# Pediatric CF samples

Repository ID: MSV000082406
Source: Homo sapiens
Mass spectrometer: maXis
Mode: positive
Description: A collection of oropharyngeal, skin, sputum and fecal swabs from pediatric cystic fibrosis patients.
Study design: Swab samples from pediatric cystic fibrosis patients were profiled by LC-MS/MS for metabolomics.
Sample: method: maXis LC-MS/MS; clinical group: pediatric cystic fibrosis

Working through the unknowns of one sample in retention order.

Spectrum(Title="S1", RetentionTimeS=671, PrecMz=493.3855, mass_to_charge=[81.0711,95.0497,195.1367,225.1409,269.1357,270.1352,381.2618,381.3199,382.2597,493.3846], height=[4,3,3,3,30,3,82,3,17,100], ion=["","C6H7O+","","","C12H22NaO5+","","C20H38NaO5+","","","C28H54NaO5+ (precursor)"])
Result: C28H54NaO5+; most likely C28H54O5 as [M+Na]+. No structure assigned. This scan alone may not settle the call. Estimated probability 0.89.

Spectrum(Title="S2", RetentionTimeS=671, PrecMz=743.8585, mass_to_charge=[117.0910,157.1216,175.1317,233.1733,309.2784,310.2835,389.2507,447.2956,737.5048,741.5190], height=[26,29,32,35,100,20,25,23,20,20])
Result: By mass alone: 117.0910 C6H13O2+.

Spectrum(Title="S3", RetentionTimeS=672, PrecMz=493.3848, mass_to_charge=[223.1279,269.1339,270.1362,381.2592,382.2634,383.2670,493.3851], height=[5,31,2,92,16,3,100], ion=["","C12H22NaO5+","","C20H38NaO5+","","","C28H54NaO5+ (precursor)"])
Result: C28H54NaO5+; most likely C28H54O5 as [M+Na]+. No structure assigned. Estimated probability 0.84.
Possible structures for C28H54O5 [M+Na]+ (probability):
  2-ethylhexyl 6-[6-(2-ethylhexoxy)-6-oxohexoxy]hexanoate, CCCCC(CC)COC(=O)CCCCCOCCCCCC(=O)OCC(CC)CCCC: 0.21
  CCCCC(CC)COC(=O)CC(OCC(CC)CCCC)C(=O)OCC(CC)CCCC (in silico): 0.03
  not listed: 0.76

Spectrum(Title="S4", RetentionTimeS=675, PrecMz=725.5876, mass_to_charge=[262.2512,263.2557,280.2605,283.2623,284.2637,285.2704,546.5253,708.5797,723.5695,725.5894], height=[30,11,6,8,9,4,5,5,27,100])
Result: Tentative composition C41H82NaO8+. This ion alone may not settle the call.

Spectrum(Title="S5", RetentionTimeS=680, PrecMz=658.5966, mass_to_charge=[109.1002,227.2033,301.2048,307.2567,309.2779,310.2811,311.2877,375.2229,655.5186,656.5215], height=[3,3,4,3,100,20,20,4,9,6], ion=["","","","","C20H37O2+","","","","",""])
Result: Tentative composition C39H80NO6+. Estimated probability 0.59.
Possible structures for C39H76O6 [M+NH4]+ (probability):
  CCCCCCCCC=CCCCCCCCC(=O)OCCOCCOCCOCCOCCCCCCCCCCCCC (in silico): 0.15
  not listed: 0.85

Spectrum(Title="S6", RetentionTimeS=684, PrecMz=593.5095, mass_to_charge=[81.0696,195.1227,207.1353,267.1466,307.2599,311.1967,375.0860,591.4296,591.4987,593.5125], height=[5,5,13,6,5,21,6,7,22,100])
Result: Tentative composition C35H70NaO5+. This ion alone may not settle the call.

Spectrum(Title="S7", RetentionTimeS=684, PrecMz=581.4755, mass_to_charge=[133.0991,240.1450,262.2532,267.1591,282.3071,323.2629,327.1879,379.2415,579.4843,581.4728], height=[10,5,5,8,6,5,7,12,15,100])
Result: Tentative composition C33H66NaO6+. This ion alone may not settle the call.

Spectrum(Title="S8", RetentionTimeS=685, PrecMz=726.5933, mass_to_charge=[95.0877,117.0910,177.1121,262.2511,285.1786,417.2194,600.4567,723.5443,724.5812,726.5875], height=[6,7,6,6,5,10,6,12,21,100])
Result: By mass alone: 117.0910 C6H13O2+.

Spectrum(Title="S9", RetentionTimeS=688, PrecMz=676.6079, mass_to_charge=[283.2615,284.2640,307.2628,337.1012,338.1092,365.1349,366.1346,389.2287,673.5121,674.5167], height=[100,20,4,22,3,57,8,4,3,3], ion=["C18H35O2+","","","","","","","","",""])
Result: [M+NH4]+ of C39H78O7; probably CCCCCCCCCCCCCCCC(=O)OCCOCCOCCOCCOCCOCCCCCCCCCCCCC or a near isomer. Estimated probability 0.72.
Possible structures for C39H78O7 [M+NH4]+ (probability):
  CCCCCCCCCCCCCCCC(=O)OCCOCCOCCOCCOCCOCCCCCCCCCCCCC: 0.72
  not listed: 0.28

Spectrum(Title="S10", RetentionTimeS=689, PrecMz=620.5444, mass_to_charge=[211.0930,227.2004,228.2028,229.2123,255.2323,307.1847,308.1960,319.1859,451.3423,618.4796], height=[3,100,12,3,3,10,3,6,2,3], ion=["","C14H27O2+","","","","","","","",""])
Result: Tentatively CCCCCCCCCCCCCOCCOCCOCCOCCOCCOC(=O)CCCCCCCCCCC or a related isomer (C35H70O7, [M+NH4]+). Estimated probability 0.58.
Possible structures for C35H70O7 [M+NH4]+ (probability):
  CCCCCCCCCCCCCOCCOCCOCCOCCOCCOC(=O)CCCCCCCCCCC: 0.58
  not listed: 0.42

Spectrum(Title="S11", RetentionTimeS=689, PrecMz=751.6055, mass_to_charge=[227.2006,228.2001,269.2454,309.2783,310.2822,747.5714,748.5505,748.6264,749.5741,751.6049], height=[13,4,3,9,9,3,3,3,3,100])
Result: No annotation.

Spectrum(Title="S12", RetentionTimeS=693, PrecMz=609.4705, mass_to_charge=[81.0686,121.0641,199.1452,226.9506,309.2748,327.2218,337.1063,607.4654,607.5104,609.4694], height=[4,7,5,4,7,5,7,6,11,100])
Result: No confident match or formula.

Spectrum(Title="S13", RetentionTimeS=694, PrecMz=588.5534, mass_to_charge=[261.1462,283.2617,284.2675,285.2697,303.1884,304.1934,395.3641,474.3073,585.4379,588.5519], height=[10,100,13,6,26,10,9,8,5,9], ion=["","C18H35O2+","","","","","","","","C35H74NO5+ (precursor)"])
Result: C35H74NO5+; most likely C35H70O5 as [M+NH4]+. No structure assigned. This scan alone may not settle the call. Estimated probability 0.83.
Possible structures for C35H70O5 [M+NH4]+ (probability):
  2-[2-(2-tridecoxyethoxy)ethoxy]ethyl hexadecanoate, CCCCCCCCCCCCCCCC(=O)OCCOCCOCCOCCCCCCCCCCCCC: 0.42
  not listed: 0.58

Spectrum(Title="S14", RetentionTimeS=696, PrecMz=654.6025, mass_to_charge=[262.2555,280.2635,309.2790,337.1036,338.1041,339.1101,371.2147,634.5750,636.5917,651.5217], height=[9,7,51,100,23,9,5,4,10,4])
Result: Tentative composition C40H80NO5+. This scan alone may not settle the call.

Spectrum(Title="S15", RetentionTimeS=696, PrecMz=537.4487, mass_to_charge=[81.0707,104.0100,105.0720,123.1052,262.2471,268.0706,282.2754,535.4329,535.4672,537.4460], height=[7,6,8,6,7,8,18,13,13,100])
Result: Tentative composition C31H62NaO5+. This ion alone may not settle the call.

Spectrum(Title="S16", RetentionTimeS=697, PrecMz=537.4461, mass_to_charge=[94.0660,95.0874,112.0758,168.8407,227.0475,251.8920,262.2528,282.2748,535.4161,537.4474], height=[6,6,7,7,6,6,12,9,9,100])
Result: Tentative composition C31H62NaO5+. This ion alone may not settle the call.

Spectrum(Title="S17", RetentionTimeS=698, PrecMz=663.5512, mass_to_charge=[177.1114,227.1992,228.2019,309.2756,310.2812,311.2939,365.1336,661.5068,661.5516,663.5523], height=[1,14,2,3,3,8,2,2,2,100], ion=["","C14H27O2+","","","","C20H39O2+","","","","C41H75O6+ (precursor)"])
Result: Tentative composition C41H75O6+. This scan alone may not settle the call. Estimated probability 0.81.

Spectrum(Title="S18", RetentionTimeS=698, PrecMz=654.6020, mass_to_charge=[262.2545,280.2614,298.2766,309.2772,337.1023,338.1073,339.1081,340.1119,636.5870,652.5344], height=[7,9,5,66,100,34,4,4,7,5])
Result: Tentative composition C40H80NO5+. This scan alone may not settle the call.

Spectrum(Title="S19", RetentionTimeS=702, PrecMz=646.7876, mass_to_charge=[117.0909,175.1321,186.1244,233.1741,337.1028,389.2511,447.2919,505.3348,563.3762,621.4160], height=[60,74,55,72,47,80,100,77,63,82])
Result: By mass alone: 117.0909 C6H13O2+.

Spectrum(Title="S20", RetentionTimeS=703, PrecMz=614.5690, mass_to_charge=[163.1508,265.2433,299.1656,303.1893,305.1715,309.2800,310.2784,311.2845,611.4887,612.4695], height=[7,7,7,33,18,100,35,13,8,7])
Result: Tentative composition C37H76NO5+.

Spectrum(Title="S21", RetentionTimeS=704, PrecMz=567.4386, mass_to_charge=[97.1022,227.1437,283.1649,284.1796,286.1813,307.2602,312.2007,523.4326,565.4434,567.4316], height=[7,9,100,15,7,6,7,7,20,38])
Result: Tentative composition C37H59O4+. This scan alone may not settle the call. Some main peaks are unassigned, so the spectrum may be mixed.

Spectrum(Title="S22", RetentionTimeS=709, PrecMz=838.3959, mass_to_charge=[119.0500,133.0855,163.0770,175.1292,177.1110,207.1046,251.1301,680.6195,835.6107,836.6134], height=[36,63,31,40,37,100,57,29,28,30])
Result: By mass alone: 133.0855 C6H13O3+. Often a marker: 133.0855 (polyethylene glycol unit); isomers are possible.

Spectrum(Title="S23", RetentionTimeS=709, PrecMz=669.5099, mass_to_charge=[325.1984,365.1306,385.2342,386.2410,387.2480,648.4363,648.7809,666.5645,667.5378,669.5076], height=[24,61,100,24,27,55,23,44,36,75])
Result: Tentative composition C42H69O6+. This scan alone may not settle the call. Some main peaks are unassigned, so the spectrum may be mixed.

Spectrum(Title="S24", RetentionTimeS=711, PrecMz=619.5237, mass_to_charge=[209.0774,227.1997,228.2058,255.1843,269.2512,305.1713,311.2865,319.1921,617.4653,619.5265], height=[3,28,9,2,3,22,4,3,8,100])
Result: Tentative composition C39H71O5+. This scan alone may not settle the call.

Spectrum(Title="S25", RetentionTimeS=712, PrecMz=792.5951, mass_to_charge=[133.0849,145.1008,163.0816,164.0787,177.1113,207.1018,261.1045,309.2755,355.0685,792.5917], height=[13,4,8,4,7,7,4,7,4,100], ion=["","C11H13+","","","","C12H15O3+","","C18H38NaO2+","","C44H83NNaO9+ (precursor)"])
Result: Likely the lipid HexCer 38:2;O3 (C44H83NO9, [M+Na]+). This ion alone may not settle the call. Estimated probability 0.71.

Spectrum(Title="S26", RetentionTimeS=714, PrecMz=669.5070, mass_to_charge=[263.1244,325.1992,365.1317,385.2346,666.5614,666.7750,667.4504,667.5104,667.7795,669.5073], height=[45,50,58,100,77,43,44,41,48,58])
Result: Tentative composition C42H69O6+. This scan alone may not settle the call. Some main peaks are unassigned, so the spectrum may be mixed.

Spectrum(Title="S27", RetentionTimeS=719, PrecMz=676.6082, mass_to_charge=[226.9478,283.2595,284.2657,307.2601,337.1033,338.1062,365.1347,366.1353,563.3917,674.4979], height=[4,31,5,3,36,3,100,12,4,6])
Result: Tentative composition C39H82NO7+.

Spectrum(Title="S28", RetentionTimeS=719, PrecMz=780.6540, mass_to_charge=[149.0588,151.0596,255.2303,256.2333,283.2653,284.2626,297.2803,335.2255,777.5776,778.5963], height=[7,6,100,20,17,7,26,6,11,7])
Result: No annotation.

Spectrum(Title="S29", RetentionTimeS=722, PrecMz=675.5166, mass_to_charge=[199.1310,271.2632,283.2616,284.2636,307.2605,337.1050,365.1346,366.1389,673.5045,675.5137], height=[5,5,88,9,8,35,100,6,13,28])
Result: Candidate ion formulas, none certain: C39H72NaO7+ (score 0.09, explains 67%).

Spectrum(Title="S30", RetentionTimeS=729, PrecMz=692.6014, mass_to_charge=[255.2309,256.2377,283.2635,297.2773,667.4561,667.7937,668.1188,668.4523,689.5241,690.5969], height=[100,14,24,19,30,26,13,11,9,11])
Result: No annotation.

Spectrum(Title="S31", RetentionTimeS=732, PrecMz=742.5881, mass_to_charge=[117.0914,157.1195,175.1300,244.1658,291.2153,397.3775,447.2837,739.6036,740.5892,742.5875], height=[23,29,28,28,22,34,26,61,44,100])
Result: By mass alone: 117.0914 C6H13O2+.

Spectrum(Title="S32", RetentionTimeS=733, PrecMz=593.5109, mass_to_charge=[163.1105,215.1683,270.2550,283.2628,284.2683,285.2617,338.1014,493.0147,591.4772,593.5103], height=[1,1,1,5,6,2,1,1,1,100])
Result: Tentative composition C35H70NaO5+. This ion alone may not settle the call.

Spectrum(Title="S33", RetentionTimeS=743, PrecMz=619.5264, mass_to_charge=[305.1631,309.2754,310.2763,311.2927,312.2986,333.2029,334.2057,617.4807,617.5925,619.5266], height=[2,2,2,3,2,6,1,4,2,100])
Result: Tentative composition C39H71O5+. This scan alone may not settle the call.

Spectrum(Title="S34", RetentionTimeS=743, PrecMz=632.5825, mass_to_charge=[121.1014,171.1341,221.1321,227.2000,283.2619,284.2652,319.1844,345.2409,573.4971,629.5165], height=[5,5,7,6,100,19,11,17,6,7], ion=["C9H13+","","","C14H27O2+","C18H35O2+","","","","",""])
Result: Tentatively CCCCCCCCCCCCCCCC(=O)OCCOCCOCCOCCOCCCCCCCCCCCCC or a related isomer (C37H74O6, [M+NH4]+). Class: Fatty Acyls. This scan alone may not settle the call. Estimated probability 0.51.
Possible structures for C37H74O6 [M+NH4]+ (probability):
  CCCCCCCCCCCCCCCC(=O)OCCOCCOCCOCCOCCCCCCCCCCCCC: 0.32
  not listed: 0.68
